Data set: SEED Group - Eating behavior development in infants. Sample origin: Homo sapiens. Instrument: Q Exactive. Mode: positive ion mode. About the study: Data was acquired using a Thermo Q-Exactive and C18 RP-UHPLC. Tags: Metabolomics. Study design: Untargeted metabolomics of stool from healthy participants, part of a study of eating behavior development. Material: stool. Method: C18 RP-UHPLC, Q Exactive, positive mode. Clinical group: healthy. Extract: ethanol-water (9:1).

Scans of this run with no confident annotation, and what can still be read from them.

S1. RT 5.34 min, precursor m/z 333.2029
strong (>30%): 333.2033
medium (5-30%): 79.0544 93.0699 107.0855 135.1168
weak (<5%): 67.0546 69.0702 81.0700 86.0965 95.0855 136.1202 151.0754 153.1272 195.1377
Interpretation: Candidate ion formulas, none certain: C15H29N2O6+ (91% of fragment height). Top candidate: [M+H]+ of C15H28N2O6. Assuming C15H29N2O6+: fragments: 195.1377 C12H19O2+, 153.1272 C10H17O+, 151.0754 C9H11O2+, 135.1168 C10H15+, 107.0855 C8H11+, 95.0855 C7H11+, 93.0699 C7H9+, 86.0965 C5H12N+, 81.0700 C6H9+, 79.0544 C6H7+, 69.0702 C5H9+, 67.0546 C5H7+. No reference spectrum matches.

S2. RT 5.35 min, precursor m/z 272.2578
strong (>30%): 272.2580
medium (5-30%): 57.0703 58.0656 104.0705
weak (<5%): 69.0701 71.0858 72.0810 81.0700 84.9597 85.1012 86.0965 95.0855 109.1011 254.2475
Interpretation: [M+H]+ of C16H33NO2; probably 2-(Dodecyldimethylammonio)acetate, CCCCCCCCCCCC[N+](C)(C)CC(=O)[O-] or a near isomer. Likely class: Carboxylic acids and derivatives. Estimated probability 0.82.
Peak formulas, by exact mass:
- 272.2580 = C16H34NO2+ precursor
- 254.2475 = C16H32NO+ (loss of H2O)
- 104.0705 = C4H10NO2+ (loss of C12H24)
- 95.0855 = C7H11+ (loss of C9H23NO2)
- 85.1012 = C6H13+ (loss of C10H21NO2)
- 72.0810 = C4H10N+
- 71.0858 = C5H11+
- 58.0656 = C3H8N+
- 57.0703 = C4H9+
Ranked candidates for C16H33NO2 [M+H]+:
- 0.82 2-(Dodecyldimethylammonio)acetate, CCCCCCCCCCCC[N+](C)(C)CC(=O)[O-]
- 0.18 something else

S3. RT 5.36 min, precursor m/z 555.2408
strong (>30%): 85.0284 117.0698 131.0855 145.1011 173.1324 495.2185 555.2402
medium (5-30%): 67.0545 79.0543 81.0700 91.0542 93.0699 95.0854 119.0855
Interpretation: Ion C25H40NaO12+, likely [M+Na]+ of C25H40O12; structure open. This ion alone may not settle the call. Estimated probability 0.73.
Peak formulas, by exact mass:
- 555.2402 = C25H40NaO12+ precursor
- 495.2185 = C23H36NaO10+ (loss of C2H4O2)
- 173.1324 = C13H17+
- 145.1011 = C11H13+
- 131.0855 = C10H11+
- 119.0855 = C9H11+
- 117.0698 = C9H9+
- 95.0854 = C7H11+
- 93.0699 = C7H9+
- 91.0542 = C7H7+
- 85.0284 = C4H5O2+
- 81.0700 = C6H9+
- 79.0543 = C6H7+
- 67.0545 = C5H7+

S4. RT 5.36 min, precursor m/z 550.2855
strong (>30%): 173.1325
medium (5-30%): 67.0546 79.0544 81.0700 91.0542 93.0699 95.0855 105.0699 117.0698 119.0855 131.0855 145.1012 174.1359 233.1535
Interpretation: Ion C25H44NO12+, likely [M+NH4]+ of C25H40O12; structure open. Estimated probability 0.79.
Peak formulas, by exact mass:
- 233.1535 = C15H21O2+
- 173.1325 = C13H17+
- 145.1012 = C11H13+
- 131.0855 = C10H11+
- 119.0855 = C9H11+
- 117.0698 = C9H9+
- 105.0699 = C8H9+
- 95.0855 = C7H11+
- 93.0699 = C7H9+
- 91.0542 = C7H7+
- 81.0700 = C6H9+
- 79.0544 = C6H7+
- 67.0546 = C5H7+

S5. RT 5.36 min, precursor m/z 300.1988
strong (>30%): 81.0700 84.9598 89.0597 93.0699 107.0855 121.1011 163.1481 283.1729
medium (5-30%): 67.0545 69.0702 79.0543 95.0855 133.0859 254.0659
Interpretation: Composition C16H30NO2S+; not identified further. A better scan would help confirm this. Estimated probability 0.92.
Peak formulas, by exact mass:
- 283.1729 = C16H27O2S+ (loss of NH3)
- 163.1481 = C12H19+ (loss of C4H11NO2S)
- 121.1011 = C9H13+ (loss of C7H17NO2S)
- 107.0855 = C8H11+ (loss of C8H19NO2S)
- 95.0855 = C7H11+
- 93.0699 = C7H9+
- 81.0700 = C6H9+
- 79.0543 = C6H7+
- 69.0702 = C5H9+
- 67.0545 = C5H7+

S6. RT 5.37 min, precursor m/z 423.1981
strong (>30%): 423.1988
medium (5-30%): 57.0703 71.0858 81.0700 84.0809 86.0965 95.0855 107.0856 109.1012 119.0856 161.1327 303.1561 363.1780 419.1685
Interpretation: Precursor loses C2H4O2 to 363.1780. Small ions: 161.1327 C12H17+, 119.0856 C9H11+, 109.1012 C8H13+, 107.0856 C8H11+, 95.0855 C7H11+, 86.0965 C5H12N+, 84.0809 C5H10N+, 81.0700 C6H9+, 71.0858 C5H11+, 57.0703 C4H9+. Possible markers: 86.0965 (leucine or isoleucine immonium), 84.0809 (lysine or pipecolate immonium). No confident formula. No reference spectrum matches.

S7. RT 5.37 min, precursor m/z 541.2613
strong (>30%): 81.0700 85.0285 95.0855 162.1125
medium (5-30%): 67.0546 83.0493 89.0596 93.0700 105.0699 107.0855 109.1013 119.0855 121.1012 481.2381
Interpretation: Small ions: 162.1125 C7H16NO3+, 121.1012 C9H13+, 119.0855 C9H11+, 109.1013 C8H13+, 107.0855 C8H11+, 105.0699 C8H9+, 95.0855 C7H11+, 93.0700 C7H9+, 89.0596 C4H9O2+, 85.0285 C4H5O2+, 83.0493 C5H7O+, 81.0700 C6H9+, 67.0546 C5H7+. Possible markers: 89.0596 (polyethylene glycol unit). No confident formula. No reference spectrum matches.

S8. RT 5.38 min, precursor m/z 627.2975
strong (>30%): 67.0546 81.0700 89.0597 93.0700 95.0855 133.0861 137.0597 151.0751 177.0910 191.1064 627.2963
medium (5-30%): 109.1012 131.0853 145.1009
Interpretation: Small ions: 145.1009 C11H13+, 131.0853 C10H11+, 109.1012 C8H13+, 95.0855 C7H11+, 93.0700 C7H9+, 89.0597 C4H9O2+, 81.0700 C6H9+, 67.0546 C5H7+. Possible markers: 89.0597 (polyethylene glycol unit). Candidate ion formulas, none certain: C26H47N2O15+ (100% of fragment height). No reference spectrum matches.

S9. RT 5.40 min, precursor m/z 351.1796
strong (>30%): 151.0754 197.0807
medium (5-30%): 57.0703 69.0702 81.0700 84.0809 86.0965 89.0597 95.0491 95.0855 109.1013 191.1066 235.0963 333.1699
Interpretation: Precursor loses H2O to 333.1699. Small ions: 109.1013 C8H13+, 95.0855 C7H11+, 95.0491 C6H7O+, 89.0597 C4H9O2+, 86.0965 C5H12N+, 84.0809 C5H10N+, 81.0700 C6H9+, 69.0702 C5H9+, 57.0703 C4H9+. Possible markers: 84.0809 (lysine or pipecolate immonium). No confident formula. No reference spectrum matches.

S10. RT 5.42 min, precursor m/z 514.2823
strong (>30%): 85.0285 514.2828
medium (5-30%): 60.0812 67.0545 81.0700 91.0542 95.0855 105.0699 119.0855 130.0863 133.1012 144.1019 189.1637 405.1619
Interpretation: Candidate ion formulas, none certain: C26H44NO7S+ (87% of fragment height). Assuming C26H44NO7S+: fragment formulas: 189.1637 C14H21+, 144.1019 C7H14NO2+, 130.0863 C6H12NO2+, 119.0855 C9H11+, 105.0699 C8H9+, 95.0855 C7H11+, 91.0542 C7H7+, 85.0285 C4H5O2+, 81.0700 C6H9+, 67.0545 C5H7+, 60.0812 C3H10N+. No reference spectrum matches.

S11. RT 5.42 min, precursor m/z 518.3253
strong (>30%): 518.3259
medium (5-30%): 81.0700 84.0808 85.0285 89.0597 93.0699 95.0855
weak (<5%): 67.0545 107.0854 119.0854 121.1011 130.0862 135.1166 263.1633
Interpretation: Small ions: 135.1166 C10H15+, 130.0862 C6H12NO2+, 121.1011 C9H13+, 119.0854 C9H11+, 107.0854 C8H11+, 95.0855 C7H11+, 93.0699 C7H9+, 89.0597 C4H9O2+, 85.0285 C4H5O2+, 84.0808 C5H10N+, 81.0700 C6H9+, 67.0545 C5H7+. Possible markers: 89.0597 (polyethylene glycol unit), 84.0808 (lysine or pipecolate immonium). Candidate ion formulas, none certain: C26H49NO7P+ (100% of fragment height); C25H48N3O6S+ (100% of fragment height). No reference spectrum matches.

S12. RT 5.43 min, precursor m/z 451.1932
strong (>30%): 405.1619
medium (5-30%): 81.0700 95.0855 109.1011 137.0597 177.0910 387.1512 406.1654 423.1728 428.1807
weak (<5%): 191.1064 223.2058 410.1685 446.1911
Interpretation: Small ions: 109.1011 C8H13+, 95.0855 C7H11+, 81.0700 C6H9+. No confident formula. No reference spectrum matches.

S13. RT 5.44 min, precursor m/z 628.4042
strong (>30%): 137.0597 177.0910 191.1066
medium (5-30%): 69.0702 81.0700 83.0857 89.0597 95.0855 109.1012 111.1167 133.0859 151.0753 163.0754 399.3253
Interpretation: Candidate ion formulas, none certain: C33H58NO10+ (97% of fragment height). Assuming C33H58NO10+: fragment formulas: 399.3253 C27H43O2+, 191.1066 C12H15O2+, 177.0910 C11H13O2+, 163.0754 C10H11O2+, 151.0753 C9H11O2+, 137.0597 C8H9O2+, 111.1167 C8H15+, 109.1012 C8H13+, 95.0855 C7H11+, 89.0597 C4H9O2+, 83.0857 C6H11+, 81.0700 C6H9+, 69.0702 C5H9+. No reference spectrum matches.

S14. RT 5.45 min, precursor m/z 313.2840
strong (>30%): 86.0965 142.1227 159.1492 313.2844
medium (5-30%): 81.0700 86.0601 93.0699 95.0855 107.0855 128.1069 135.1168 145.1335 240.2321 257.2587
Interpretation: Candidate ion formulas, none certain: C18H37N2O2+ (97% of fragment height). Assuming C18H37N2O2+: fragment formulas: 257.2587 C15H33N2O+, 240.2321 C15H30NO+, 159.1492 C8H19N2O+, 145.1335 C7H17N2O+, 142.1227 C8H16NO+, 135.1168 C10H15+, 128.1069 C7H14NO+, 107.0855 C8H11+, 95.0855 C7H11+, 93.0699 C7H9+, 86.0965 C5H12N+, 86.0601 C4H8NO+, 81.0700 C6H9+. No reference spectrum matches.

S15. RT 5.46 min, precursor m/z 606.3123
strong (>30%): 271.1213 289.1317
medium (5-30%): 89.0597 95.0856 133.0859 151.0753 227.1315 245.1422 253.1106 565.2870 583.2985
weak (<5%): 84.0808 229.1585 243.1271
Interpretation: Composition C28H48NO13+; not identified further. A better scan would help confirm this. Estimated probability 0.92.
Peak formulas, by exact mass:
- 565.2870 = C26H45O13+ (loss of C2H3N)
- 289.1317 = C16H19NO4+•
- 271.1213 = C16H17NO3+•
- 253.1106 = C16H15NO2+•
- 229.1585 = C16H21O+
- 151.0753 = C9H11O2+
- 95.0856 = C7H11+
- 89.0597 = C4H9O2+

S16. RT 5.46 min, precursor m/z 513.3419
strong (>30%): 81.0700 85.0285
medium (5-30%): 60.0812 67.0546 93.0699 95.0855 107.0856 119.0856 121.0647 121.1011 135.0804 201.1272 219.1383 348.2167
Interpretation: Small ions: 135.0804 C9H11O+, 121.1011 C9H13+, 121.0647 C8H9O+, 119.0856 C9H11+, 107.0856 C8H11+, 95.0855 C7H11+, 93.0699 C7H9+, 85.0285 C4H5O2+, 81.0700 C6H9+, 67.0546 C5H7+, 60.0812 C3H10N+. Possible markers: 85.0285 (the acylcarnitine marker). No confident formula. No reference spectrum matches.

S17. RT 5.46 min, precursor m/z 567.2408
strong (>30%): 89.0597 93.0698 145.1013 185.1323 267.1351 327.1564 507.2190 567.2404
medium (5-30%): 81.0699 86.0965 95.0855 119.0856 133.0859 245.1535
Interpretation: Precursor loses C2H4O2 to 507.2190. Small ions: 145.1013 C11H13+, 119.0856 C9H11+, 95.0855 C7H11+, 93.0698 C7H9+, 89.0597 C4H9O2+, 86.0965 C5H12N+, 81.0699 C6H9+. Possible markers: 89.0597 (polyethylene glycol unit), 86.0965 (leucine or isoleucine immonium). No confident formula. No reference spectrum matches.

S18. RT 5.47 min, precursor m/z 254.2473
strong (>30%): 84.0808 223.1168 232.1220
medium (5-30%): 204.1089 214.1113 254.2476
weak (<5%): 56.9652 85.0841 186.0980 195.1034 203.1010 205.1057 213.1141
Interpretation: Tentative composition C16H32NO+. Some main peaks are unassigned, so the spectrum may be mixed.

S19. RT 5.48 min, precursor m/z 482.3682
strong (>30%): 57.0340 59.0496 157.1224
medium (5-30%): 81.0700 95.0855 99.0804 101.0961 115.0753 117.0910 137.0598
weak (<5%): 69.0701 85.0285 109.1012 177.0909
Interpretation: Ion C24H52NO8+, likely [M+NH4]+ of C24H48O8; structure open. Estimated probability 0.87.
Peak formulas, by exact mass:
- 177.0909 = C11H13O2+
- 157.1224 = C9H17O2+
- 137.0598 = C8H9O2+
- 117.0910 = C6H13O2+
- 115.0753 = C6H11O2+
- 109.1012 = C8H13+
- 101.0961 = C6H13O+
- 99.0804 = C6H11O+
- 95.0855 = C7H11+
- 85.0285 = C4H5O2+
- 81.0700 = C6H9+
- 69.0701 = C5H9+
- 59.0496 = C3H7O+
- 57.0340 = C3H5O+
Ranked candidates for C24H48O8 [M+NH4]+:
- 0.10 C=CCOCC(C)OCC(C)OCC(C)OCC(C)OCC(C)OCC(C)OCC(C)O (in silico)
- 0.08 1,5,9,13,17,21,25,29-octaoxacyclodotriacontane, C1COCCCOCCCOCCCOCCCOCCCOCCCOCCCOC1
- 0.82 something else

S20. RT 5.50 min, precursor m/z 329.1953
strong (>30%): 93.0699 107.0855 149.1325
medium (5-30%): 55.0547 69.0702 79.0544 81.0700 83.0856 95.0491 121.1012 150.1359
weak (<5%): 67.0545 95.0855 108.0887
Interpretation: Ion C17H29O6+, likely [M+H]+ of C17H28O6; structure open. Likely class: Carboxylic acids and derivatives. Estimated probability 0.87.
Peak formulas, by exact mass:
- 149.1325 = C11H17+ (loss of C6H12O6)
- 121.1012 = C9H13+
- 107.0855 = C8H11+
- 95.0855 = C7H11+
- 95.0491 = C6H7O+
- 93.0699 = C7H9+
- 83.0856 = C6H11+
- 81.0700 = C6H9+
- 79.0544 = C6H7+
- 69.0702 = C5H9+
- 55.0547 = C4H7+

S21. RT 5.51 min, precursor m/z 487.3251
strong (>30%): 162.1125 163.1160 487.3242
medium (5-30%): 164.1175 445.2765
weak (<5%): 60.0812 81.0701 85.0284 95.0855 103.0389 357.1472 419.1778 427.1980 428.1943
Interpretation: Tentative composition C24H48NaO8+. This ion alone may not settle the call. Some main peaks are unassigned, so the spectrum may be mixed.

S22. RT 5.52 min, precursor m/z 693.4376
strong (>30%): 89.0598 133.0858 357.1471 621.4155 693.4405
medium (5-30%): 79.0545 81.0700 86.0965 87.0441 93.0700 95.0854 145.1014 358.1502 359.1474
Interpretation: Small ions: 145.1014 C11H13+, 95.0854 C7H11+, 93.0700 C7H9+, 89.0598 C4H9O2+, 87.0441 C4H7O2+, 86.0965 C5H12N+, 81.0700 C6H9+, 79.0545 C6H7+. Possible markers: 89.0598 (polyethylene glycol unit), 86.0965 (leucine or isoleucine immonium). No confident formula. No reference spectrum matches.

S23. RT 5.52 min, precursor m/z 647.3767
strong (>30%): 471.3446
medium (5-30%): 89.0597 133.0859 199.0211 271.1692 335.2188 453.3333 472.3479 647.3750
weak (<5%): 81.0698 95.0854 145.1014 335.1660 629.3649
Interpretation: Ion C34H56NaO10+, likely [M+Na]+ of C34H56O10; structure open. Estimated probability 0.88.
Peak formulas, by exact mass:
- 647.3750 = C34H56NaO10+ precursor
- 629.3649 = C34H54NaO9+ (loss of H2O)
- 471.3446 = C28H48NaO4+ (loss of C6H8O6)
- 453.3333 = C28H46NaO3+ (loss of C6H10O7)
- 335.2188 = C18H32NaO4+
- 271.1692 = C18H23O2+
- 199.0211 = C6H8NaO6+
- 81.0698 = C6H9+

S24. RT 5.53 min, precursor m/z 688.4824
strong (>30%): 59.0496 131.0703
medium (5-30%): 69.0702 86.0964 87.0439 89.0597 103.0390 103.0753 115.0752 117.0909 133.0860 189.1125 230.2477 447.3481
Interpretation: Ion C33H70NO13+, likely [M+NH4]+ of C33H66O13; structure open. A better scan would help confirm this. Estimated probability 0.83.
Peak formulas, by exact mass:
- 230.2477 = C14H32NO+
- 189.1125 = C9H17O4+
- 131.0703 = C6H11O3+
- 117.0909 = C6H13O2+
- 115.0752 = C6H11O2+
- 103.0753 = C5H11O2+
- 103.0390 = C4H7O3+
- 89.0597 = C4H9O2+
- 87.0439 = C4H7O2+
- 69.0702 = C5H9+
- 59.0496 = C3H7O+
Ranked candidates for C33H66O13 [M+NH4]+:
- 0.08 CC(O)COC(C)COC(C)COC(C)COC(C)COC(C)COC(C)COC(C)COC(C)COC(C)COC(C)C(=O)O (in silico)
- 0.06 CC(O)COC(C)COC(C)COC(C)COC(C)COC(C)COC(C)COC(C)COC(C)COC(C)COCCC(=O)O
- 0.86 something else

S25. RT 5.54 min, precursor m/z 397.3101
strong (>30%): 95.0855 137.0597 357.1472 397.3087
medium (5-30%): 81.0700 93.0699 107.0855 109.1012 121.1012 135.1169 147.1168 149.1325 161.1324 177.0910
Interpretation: Tentative composition C27H41O2+. A better scan would help confirm this. Estimated probability 0.90.
Peak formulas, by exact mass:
- 397.3087 = C27H41O2+ precursor
- 177.0910 = C11H13O2+
- 161.1324 = C12H17+
- 149.1325 = C11H17+
- 147.1168 = C11H15+
- 137.0597 = C8H9O2+
- 135.1169 = C10H15+
- 121.1012 = C9H13+
- 109.1012 = C8H13+
- 107.0855 = C8H11+
- 95.0855 = C7H11+
- 93.0699 = C7H9+
- 81.0700 = C6H9+

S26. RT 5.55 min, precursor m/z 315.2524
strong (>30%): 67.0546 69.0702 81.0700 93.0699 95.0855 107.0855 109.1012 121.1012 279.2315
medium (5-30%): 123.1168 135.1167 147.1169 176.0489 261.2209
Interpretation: A weak lead: FA 18:1;O2, C18H34O4, [M+H]+. Estimated probability 0.54.
Peak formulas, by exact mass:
- 279.2315 = C18H31O2+ (loss of 2 H2O)
- 261.2209 = C18H29O+ (loss of 3 H2O)
- 147.1169 = C11H15+ (loss of C7H20O4)
- 135.1167 = C10H15+ (loss of C8H20O4)
- 123.1168 = C9H15+ (loss of C9H20O4)
- 121.1012 = C9H13+ (loss of C9H22O4)
- 109.1012 = C8H13+
- 107.0855 = C8H11+
- 95.0855 = C7H11+
- 93.0699 = C7H9+
- 81.0700 = C6H9+
- 69.0702 = C5H9+
- 67.0546 = C5H7+

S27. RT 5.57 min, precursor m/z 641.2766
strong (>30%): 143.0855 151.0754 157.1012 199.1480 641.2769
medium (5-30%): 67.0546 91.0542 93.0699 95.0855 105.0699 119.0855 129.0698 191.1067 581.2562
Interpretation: Precursor loses C2H4O2 to 581.2562. Small ions: 157.1012 C12H13+, 143.0855 C11H11+, 129.0698 C10H9+, 119.0855 C9H11+, 105.0699 C8H9+, 95.0855 C7H11+, 93.0699 C7H9+, 91.0542 C7H7+, 67.0546 C5H7+. Possible markers: 91.0542 (benzyl or tropylium). Candidate ion formulas, none certain: C26H45N2O16+ (100% of fragment height); C29H46NaO14+ (100% of fragment height). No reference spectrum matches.

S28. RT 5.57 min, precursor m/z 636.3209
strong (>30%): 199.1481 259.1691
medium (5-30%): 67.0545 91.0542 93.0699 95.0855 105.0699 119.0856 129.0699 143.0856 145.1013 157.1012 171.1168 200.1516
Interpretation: Candidate ion formulas, none certain: C29H50NO14+ (96% of fragment height). Top candidate: [M+NH4]+ of C29H46O14. Assuming C29H50NO14+: main product ions: 259.1691 C17H23O2+, 199.1481 C15H19+, 171.1168 C13H15+, 157.1012 C12H13+, 145.1013 C11H13+, 143.0856 C11H11+, 129.0699 C10H9+, 119.0856 C9H11+, 105.0699 C8H9+, 95.0855 C7H11+, 93.0699 C7H9+, 91.0542 C7H7+, 67.0545 C5H7+. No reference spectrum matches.

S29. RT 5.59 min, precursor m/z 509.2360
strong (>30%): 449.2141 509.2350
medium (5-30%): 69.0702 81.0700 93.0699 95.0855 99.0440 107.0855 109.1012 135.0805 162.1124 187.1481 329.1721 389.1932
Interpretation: Precursor loses C2H4O2 to 449.2141, C6H12O6 to 329.1721. Small ions: 162.1124 C7H16NO3+, 135.0805 C9H11O+, 109.1012 C8H13+, 107.0855 C8H11+, 99.0440 C5H7O2+, 95.0855 C7H11+, 93.0699 C7H9+, 81.0700 C6H9+, 69.0702 C5H9+. No confident formula. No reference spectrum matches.
